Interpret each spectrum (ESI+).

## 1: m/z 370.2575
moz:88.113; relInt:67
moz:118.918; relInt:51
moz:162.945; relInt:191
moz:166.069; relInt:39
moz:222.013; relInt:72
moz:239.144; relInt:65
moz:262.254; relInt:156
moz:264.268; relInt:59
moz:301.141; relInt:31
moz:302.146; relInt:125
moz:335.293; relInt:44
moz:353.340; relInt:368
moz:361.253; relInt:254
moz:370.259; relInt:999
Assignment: Low-mass fragments fit 88.113 C5H14N+. Eluted at 5.3 min.

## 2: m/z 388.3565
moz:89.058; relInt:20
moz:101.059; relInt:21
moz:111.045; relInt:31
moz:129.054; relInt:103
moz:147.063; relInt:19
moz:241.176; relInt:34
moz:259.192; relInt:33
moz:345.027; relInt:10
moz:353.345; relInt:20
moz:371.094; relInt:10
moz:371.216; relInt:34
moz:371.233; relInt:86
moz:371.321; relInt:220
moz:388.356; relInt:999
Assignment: Ion formula C24H47NNaO+; adduct and structure open. Another ion of the same compound would help confirm this. Eluted at 5.4 min.

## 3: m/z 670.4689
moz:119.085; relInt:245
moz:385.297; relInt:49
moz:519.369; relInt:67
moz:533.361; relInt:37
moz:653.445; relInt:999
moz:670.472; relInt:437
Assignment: Likely formula C40H60O7 ([M+NH4]+, ion C40H64NO7+). Eluted at 5.4 min.
Peaks:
  119.085 = C9H11+
  519.369 = C31H51O6+ loss of C9H13NO
  653.445 = C40H61O7+ loss of NH3
  670.472 = C40H64NO7+ (precursor)
Candidates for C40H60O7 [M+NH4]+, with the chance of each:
  CCCCCCCCCCCCCCCCCC(=O)OCC(O)C1OC(c2ccc(C)cc2)OC2COC(c3ccc(C)cc3)OC21, p=30%
  CCCCCCCCCCCCCCCCCC(=O)OCC(O)C1OC(c2ccc(C)c(C)c2)OC2COC(c3ccccc3)OC21 (in silico), p=3%
  CCCCCCCCCCCCCCCC(=O)OCC(O)C1OC(c2ccc(CC)cc2)OC2COC(c3ccc(CC)cc3)OC21 (in silico), p=3%
  other, p=64%

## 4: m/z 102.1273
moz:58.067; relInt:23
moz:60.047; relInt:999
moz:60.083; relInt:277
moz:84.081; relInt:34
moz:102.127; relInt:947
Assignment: Tentative composition C6H16N+. Some main peaks are unassigned, so the spectrum may be mixed. Eluted at 5.5 min.

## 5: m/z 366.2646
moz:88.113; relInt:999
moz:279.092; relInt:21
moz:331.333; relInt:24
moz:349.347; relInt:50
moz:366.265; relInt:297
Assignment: Tentative composition C21H36NO4+. Eluted at 5.5 min.
Peaks:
  88.113 = C5H14N+
  366.265 = C21H36NO4+ (precursor)

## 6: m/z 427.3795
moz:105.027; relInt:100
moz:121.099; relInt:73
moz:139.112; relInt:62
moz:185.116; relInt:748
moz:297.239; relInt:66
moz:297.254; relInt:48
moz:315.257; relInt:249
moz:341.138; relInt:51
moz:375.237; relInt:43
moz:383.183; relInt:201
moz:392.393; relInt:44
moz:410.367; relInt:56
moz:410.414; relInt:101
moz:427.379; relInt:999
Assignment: Likely formula C26H50O4 ([M+H]+, ion C26H51O4+). Likely class: Fatty Acyls. This scan alone may not settle the call. Eluted at 5.5 min.
Peaks:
  139.112 = C9H15O+
  185.116 = C10H17O3+
  427.379 = C26H51O4+ (precursor)
Candidates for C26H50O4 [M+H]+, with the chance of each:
  Dioctyl sebacate, CCCCCCCCOC(=O)CCCCCCCCC(=O)OCCCCCCCC, p=8%
  bis (2ethylhexyl) sebacate, CCCCC(CC)COC(=O)CCCCCCCCC(=O)OCC(CC)CCCC, p=6%
  other, p=86%

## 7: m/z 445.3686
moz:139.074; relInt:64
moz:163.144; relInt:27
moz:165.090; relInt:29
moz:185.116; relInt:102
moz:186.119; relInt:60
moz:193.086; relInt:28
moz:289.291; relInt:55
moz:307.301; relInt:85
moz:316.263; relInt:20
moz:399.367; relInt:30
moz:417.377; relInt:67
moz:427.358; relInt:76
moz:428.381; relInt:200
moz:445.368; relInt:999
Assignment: Tentative composition C29H49O3+. This scan alone may not settle the call. Eluted at 5.6 min.
Peaks:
  139.074 = C8H11O2+
  165.090 = C10H13O2+
  185.116 = C10H17O3+
  193.086 = C11H13O3+
  289.291 = C21H37+ loss of C8H12O3
  307.301 = C21H39O+ loss of C8H10O2
  427.358 = C29H47O2+ loss of H2O
  445.368 = C29H49O3+ (precursor)

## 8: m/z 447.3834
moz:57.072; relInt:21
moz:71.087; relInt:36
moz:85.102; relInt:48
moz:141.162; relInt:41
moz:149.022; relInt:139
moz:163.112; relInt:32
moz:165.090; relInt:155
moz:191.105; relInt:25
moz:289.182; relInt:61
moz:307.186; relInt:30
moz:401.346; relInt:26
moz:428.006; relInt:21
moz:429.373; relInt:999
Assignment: [M+H]+ of C29H50O3; a weak lead is Tocopherylquinone, CC1=C(C)C(=O)C(CCC(C)(O)CCCC(C)CCCC(C)CCCC(C)C)=C(C)C1=O or something close to it. Likely class: Prenol lipids. Eluted at 5.6 min.
Peaks:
  85.102 = C6H13+
  165.090 = C10H13O2+
  429.373 = C29H49O2+ loss of H2O
Candidates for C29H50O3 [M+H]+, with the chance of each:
  Tocopherylquinone, CC1=C(C)C(=O)C(CCC(C)(O)CCCC(C)CCCC(C)CCCC(C)C)=C(C)C1=O, p=57%
  Cc1c(O)c(C)c2c(c1CO)OC(C)(CCCC(C)CCCC(C)CCCC(C)C)CC2, p=8%
  Cc1c(C)c2c(c(C)c1O)CCC(C)(CCCC(C)CCCC(C)CCCC(C)(C)O)O2, p=7%
  13-hydroxy-alpha-tocopherol, Cc1c(C)c2c(c(C)c1O)CCC(C)(CCCC(C)CCCC(C)CCCC(C)CO)O2, p=3%
  other, p=25%

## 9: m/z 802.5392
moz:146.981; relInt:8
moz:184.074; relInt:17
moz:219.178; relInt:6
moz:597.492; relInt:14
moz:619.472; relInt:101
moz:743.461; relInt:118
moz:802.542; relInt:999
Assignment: Probably PC 36:5, C44H78NO8P, as [M+Na]+. Eluted at 5.6 min.
Peaks:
  146.981 = C2H5NaO4P+
  743.461 = C41H69NaO8P+ loss of C3H9N
  802.542 = C44H78NNaO8P+ (precursor)

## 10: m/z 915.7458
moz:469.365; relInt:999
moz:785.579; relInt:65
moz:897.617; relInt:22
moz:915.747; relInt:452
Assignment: Tentative composition C58H100NaO6+. Eluted at 5.6 min.

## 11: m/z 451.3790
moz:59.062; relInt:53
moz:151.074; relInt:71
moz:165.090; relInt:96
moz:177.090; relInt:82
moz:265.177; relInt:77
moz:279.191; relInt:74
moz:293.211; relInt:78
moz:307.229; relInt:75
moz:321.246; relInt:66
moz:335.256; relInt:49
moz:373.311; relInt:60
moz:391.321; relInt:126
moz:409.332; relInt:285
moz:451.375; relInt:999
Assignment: Neutral losses: C3H6 to 409.332. Ranked ion formulas (unconfirmed): C28H51O4+ (66% of fragment height). Top candidate: [M+H]+ of C28H50O4. If C28H51O4+: fragments: 409.332 C25H45O4+, 391.321 C25H43O3+, 373.311 C25H41O2+, 335.256 C21H35O3+, 307.229 C19H31O3+, 293.211 C18H29O3+, 265.177 C16H25O3+, 177.090 C11H13O2+, 165.090 C10H13O2+, 151.074 C9H11O2+. Eluted at 5.6 min.

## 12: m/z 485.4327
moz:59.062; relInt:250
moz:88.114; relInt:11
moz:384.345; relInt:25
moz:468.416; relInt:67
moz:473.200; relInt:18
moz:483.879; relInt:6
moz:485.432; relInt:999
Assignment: Ion formula C28H57N2O4+; adduct and structure open. Another ion of the same compound would help confirm this. Eluted at 5.6 min.

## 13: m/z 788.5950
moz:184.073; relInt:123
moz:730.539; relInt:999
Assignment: Tentative composition C42H83N3O8P+. Eluted at 5.6 min.
Peaks:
  730.539 = C40H77NO8P+ loss of C2H6N2
Candidates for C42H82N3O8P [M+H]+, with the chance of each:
  CCCCCCCCCCCCCCCC(=O)OCC(COP(=O)([O-])OCC[N+](C)(C)C)OC(=O)CCCCCCCCCCCCC1(CCCC)N=N1, p=14%
  CCCCCCCCCCCCCCCCCC(=O)OCC(COP(=O)([O-])OCC[N+](C)(C)C)OC(=O)CCCCCCCCCCC1(CCCC)N=N1, p=5%
  CCCCCCCCCCCCCCCCCC(=O)OCC(COP(=O)([O-])OCC[N+](C)(C)C)OC(=O)CCCCC1(CCCCCCCCCC)N=N1, p=3%
  other, p=78%

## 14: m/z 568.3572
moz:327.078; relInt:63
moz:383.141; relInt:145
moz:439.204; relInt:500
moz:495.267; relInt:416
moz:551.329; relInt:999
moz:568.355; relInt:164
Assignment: Likely formula C34H47O4P ([M+NH4]+, ion C34H51NO4P+). Eluted at 5.7 min.
Peaks:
  327.078 = C18H16O4P+
  383.141 = C22H24O4P+ loss of C12H27N
  439.204 = C26H32O4P+ loss of C8H19N
  495.267 = C30H40O4P+ loss of C4H11N
  551.329 = C34H48O4P+ loss of NH3
  568.355 = C34H51NO4P+ (precursor)
Candidates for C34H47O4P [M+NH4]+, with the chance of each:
  bis(2,4-ditert-butylphenyl) phenyl phosphate, CC(C)(C)c1ccc(OP(=O)(Oc2ccccc2)Oc2ccc(C(C)(C)C)cc2C(C)(C)C)c(C(C)(C)C)c1, p=22%
  CC(C)(C)c1ccc(OP(=O)(Oc2ccc(C(C)(C)C)cc2)Oc2ccc(C(C)(C)C)cc2C(C)(C)C)cc1 (in silico), p=12%
  other, p=66%

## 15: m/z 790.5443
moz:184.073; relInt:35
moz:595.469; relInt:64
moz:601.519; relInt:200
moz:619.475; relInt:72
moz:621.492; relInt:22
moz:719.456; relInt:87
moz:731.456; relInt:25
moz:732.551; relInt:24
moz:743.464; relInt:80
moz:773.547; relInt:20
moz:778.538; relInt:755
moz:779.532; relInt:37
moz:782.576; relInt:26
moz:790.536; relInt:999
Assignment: Tentatively the lipid PE 38:4 (C43H78NO8P, [M+Na]+). This scan alone may not settle the call. Eluted at 5.7 min.
Peaks:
  619.475 = C41H63O4+ loss of C2H15NNaO4P
  719.456 = C39H69NaO8P+ loss of C4H9N
  790.536 = C43H78NNaO8P+ (precursor)

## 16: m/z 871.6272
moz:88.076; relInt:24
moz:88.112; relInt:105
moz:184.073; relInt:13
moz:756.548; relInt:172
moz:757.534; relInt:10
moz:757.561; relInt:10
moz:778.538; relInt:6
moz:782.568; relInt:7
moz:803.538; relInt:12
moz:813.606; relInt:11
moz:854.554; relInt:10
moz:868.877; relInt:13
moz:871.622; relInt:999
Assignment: Low-mass fragments fit 88.112 C5H14N+, 88.076 C4H10NO+. Eluted at 5.7 min.

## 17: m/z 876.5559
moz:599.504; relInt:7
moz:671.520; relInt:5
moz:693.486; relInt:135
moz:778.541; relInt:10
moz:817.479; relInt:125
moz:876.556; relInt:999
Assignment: Probably PC 42:10, C50H80NO8P, as [M+Na]+. This scan alone may not settle the call. Eluted at 5.7 min.
Peaks:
  817.479 = C47H71NaO8P+ loss of C3H9N
  876.556 = C50H80NNaO8P+ (precursor)

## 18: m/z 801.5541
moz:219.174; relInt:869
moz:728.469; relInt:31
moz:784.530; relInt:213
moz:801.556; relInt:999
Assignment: Tentatively Irganox 3114, CC(C)(C)c1cc(Cn2c(=O)n(Cc3cc(C(C)(C)C)c(O)c(C(C)(C)C)c3)c(=O)n(Cc3cc(C(C)(C)C)c(O)c(C(C)(C)C)c3)c2=O)cc(C(C)(C)C)c1O (C48H69N3O6, [M+NH4]+). Likely class: Benzene and substituted derivatives. Eluted at 5.8 min.
Peaks:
  219.174 = C15H23O+
  784.530 = C48H70N3O6+ loss of NH3
  801.556 = C48H73N4O6+ (precursor)
Candidates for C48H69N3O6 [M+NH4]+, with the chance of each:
  Irganox 3114, CC(C)(C)c1cc(Cn2c(=O)n(Cc3cc(C(C)(C)C)c(O)c(C(C)(C)C)c3)c(=O)n(Cc3cc(C(C)(C)C)c(O)c(C(C)(C)C)c3)c2=O)cc(C(C)(C)C)c1O, p=66%
  other, p=34%

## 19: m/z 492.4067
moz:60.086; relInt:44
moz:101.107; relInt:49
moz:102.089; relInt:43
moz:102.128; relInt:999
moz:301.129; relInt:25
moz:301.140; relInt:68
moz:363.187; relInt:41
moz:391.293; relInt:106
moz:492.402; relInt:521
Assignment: Tentative composition C30H54NO4+. This spectrum alone may not be enough to confirm it. Eluted at 6.1 min.

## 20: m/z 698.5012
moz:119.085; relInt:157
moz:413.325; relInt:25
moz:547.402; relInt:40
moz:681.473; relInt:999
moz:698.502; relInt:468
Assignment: Tentative composition C42H68NO7+. Eluted at 6.2 min.
Peaks:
  119.085 = C9H11+
  681.473 = C42H65O7+ loss of NH3
  698.502 = C42H68NO7+ (precursor)
Candidates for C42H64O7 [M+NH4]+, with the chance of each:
  CCCCCCCCCCCCCCCCCC(=O)OCC(O)C1OC(c2ccc(C)c(C)c2)OC2COC(c3ccc(C)c(C)c3)OC21, p=14%
  other, p=86%

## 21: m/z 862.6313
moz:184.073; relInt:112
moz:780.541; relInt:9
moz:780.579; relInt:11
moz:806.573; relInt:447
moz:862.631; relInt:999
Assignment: Tentative composition C50H89NO8P+. Likely class: Glycerophospholipids. Eluted at 6.5 min.
Peaks:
  184.073 = C5H15NO4P+
  806.573 = C46H81NO8P+ loss of C4H8
  862.631 = C50H89NO8P+ (precursor)

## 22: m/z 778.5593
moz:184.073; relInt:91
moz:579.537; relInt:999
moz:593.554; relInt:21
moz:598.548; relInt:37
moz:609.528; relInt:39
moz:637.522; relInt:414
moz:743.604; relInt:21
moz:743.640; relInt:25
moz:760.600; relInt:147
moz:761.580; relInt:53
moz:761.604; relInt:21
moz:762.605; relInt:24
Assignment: Tentative composition C43H82KNO6P+. Another ion of the same compound would help confirm this. Eluted at 6.6 min.

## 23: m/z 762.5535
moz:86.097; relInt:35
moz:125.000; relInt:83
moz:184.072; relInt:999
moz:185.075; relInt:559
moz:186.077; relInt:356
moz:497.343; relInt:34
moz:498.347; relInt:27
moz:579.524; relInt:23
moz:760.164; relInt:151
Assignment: Tentative composition C44H77NO7P+. Likely class: Glycerophospholipids. Eluted at 6.7 min.
Peaks:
  125.000 = C2H6O4P+
  184.072 = C5H15NO4P+
  186.077 = C8H12NO4+

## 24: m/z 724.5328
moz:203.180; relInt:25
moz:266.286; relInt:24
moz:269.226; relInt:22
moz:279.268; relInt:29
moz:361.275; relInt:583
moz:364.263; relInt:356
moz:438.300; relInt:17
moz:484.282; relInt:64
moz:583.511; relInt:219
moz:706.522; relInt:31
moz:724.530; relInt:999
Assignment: Tentatively the lipid PE O-36:5 (C41H74NO7P, [M+H]+). Eluted at 6.7 min.
Peaks:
  203.180 = C15H23+
  266.286 = C18H36N+
  279.268 = C19H35O+
  361.275 = C23H37O3+
  484.282 = C25H43NO6P+
  583.511 = C39H67O3+ loss of C2H8NO4P
  706.522 = C41H73NO6P+ loss of H2O
  724.530 = C41H75NO7P+ (precursor)

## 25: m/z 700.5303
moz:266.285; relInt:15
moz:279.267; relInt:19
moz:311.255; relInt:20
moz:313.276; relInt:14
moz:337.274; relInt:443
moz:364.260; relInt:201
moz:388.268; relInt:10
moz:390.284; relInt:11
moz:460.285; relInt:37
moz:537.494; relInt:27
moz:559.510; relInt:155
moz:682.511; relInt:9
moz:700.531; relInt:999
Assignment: Tentatively the lipid PE O-34:3 (C39H74NO7P, [M+H]+). Eluted at 6.8 min.
Peaks:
  279.267 = C19H35O+
  311.255 = C19H35O3+
  337.274 = C21H37O3+
  460.285 = C23H43NO6P+
  559.510 = C37H67O3+ loss of C2H8NO4P
  700.531 = C39H75NO7P+ (precursor)

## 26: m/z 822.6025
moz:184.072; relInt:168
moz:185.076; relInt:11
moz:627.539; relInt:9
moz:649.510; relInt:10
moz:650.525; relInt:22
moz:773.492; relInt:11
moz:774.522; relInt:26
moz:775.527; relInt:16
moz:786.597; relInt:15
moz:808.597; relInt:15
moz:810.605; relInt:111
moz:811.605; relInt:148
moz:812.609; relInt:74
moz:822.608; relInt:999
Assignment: Tentative composition C47H85NO8P+. Eluted at 6.9 min.
Peaks:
  184.072 = C5H15NO4P+
  627.539 = C41H71O4+ loss of C6H14NO4P
  650.525 = C39H73NO4P+ loss of C8H12O4
  822.608 = C47H85NO8P+ (precursor)

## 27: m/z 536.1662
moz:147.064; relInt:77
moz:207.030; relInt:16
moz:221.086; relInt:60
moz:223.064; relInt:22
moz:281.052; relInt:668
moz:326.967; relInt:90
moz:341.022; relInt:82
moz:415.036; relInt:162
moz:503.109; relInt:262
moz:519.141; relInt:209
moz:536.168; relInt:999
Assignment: Reads as siloxane background ion. Eluted at 7.0 min.

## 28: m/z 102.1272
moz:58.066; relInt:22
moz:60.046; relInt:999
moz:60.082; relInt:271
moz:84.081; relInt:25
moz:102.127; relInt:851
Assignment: Likely formula C6H15N ([M+H]+, ion C6H16N+). Eluted at 7.0 min.

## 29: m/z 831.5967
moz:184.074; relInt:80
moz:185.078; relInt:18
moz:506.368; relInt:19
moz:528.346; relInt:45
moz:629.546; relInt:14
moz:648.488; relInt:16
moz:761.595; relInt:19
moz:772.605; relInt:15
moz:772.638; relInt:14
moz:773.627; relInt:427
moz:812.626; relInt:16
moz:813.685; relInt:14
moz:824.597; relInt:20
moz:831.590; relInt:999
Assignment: Tentative composition C49H84O8P+. Another ion of the same compound would help confirm this. Eluted at 7.1 min.

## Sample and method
Organism: Mus musculus
Study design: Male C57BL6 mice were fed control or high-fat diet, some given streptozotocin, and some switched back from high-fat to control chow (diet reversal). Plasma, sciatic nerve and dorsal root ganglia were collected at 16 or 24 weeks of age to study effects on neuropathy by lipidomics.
Sample metadata: time: 24 weeks of age; treatment: high-fat diet plus streptozotocin, diet reversed to control; material: plasma; strain: C57BL/6
Study: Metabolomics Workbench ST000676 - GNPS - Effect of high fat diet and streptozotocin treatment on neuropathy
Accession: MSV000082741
